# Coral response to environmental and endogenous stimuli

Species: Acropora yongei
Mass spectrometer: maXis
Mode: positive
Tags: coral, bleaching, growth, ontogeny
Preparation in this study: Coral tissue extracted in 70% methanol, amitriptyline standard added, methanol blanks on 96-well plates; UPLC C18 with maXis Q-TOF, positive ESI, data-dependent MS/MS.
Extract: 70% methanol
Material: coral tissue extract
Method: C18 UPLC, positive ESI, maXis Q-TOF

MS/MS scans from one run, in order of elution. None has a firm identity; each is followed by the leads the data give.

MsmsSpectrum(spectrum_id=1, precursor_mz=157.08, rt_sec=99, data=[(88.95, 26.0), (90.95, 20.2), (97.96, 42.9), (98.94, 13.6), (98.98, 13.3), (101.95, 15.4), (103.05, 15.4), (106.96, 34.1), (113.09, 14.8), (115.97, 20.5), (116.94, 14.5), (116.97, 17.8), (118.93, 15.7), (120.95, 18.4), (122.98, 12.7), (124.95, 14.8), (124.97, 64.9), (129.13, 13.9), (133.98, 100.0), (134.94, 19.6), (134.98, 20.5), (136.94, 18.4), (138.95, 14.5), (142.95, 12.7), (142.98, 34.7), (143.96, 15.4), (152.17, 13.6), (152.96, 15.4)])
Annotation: Ion formula probably C6H14NaO3+. The call may need more than this one scan.

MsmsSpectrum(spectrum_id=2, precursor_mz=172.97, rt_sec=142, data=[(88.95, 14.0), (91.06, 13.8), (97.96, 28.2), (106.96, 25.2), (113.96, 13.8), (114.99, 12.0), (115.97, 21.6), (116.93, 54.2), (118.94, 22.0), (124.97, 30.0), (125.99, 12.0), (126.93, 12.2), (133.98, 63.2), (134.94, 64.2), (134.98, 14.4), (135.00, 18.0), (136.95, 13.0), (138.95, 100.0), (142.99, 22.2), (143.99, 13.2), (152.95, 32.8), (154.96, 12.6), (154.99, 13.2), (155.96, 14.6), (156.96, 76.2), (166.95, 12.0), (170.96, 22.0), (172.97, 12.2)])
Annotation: Likely inorganic or metal-containing ion. A better scan would help confirm this. Confidence 0.71.

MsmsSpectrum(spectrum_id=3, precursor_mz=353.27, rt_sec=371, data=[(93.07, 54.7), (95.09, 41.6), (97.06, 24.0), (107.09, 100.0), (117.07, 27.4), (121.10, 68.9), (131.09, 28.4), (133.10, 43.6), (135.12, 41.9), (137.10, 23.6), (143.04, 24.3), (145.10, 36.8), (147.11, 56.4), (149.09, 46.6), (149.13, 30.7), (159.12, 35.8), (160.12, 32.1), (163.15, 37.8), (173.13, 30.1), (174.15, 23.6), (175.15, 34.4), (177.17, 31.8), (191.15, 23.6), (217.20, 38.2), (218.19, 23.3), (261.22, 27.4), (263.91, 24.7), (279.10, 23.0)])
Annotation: Ion formula probably C21H37O4+. Confidence 0.80.

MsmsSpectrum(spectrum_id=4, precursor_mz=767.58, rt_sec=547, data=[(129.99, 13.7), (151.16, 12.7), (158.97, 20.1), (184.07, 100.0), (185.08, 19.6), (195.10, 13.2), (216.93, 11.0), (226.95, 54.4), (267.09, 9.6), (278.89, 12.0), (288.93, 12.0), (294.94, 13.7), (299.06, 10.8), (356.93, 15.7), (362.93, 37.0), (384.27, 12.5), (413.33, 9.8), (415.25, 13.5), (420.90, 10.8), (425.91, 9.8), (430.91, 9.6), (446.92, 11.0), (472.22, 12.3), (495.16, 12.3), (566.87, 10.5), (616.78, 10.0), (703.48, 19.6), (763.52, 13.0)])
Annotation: Ion formula probably C44H81NO7P+. The selected precursor is its M+1 isotope peak.
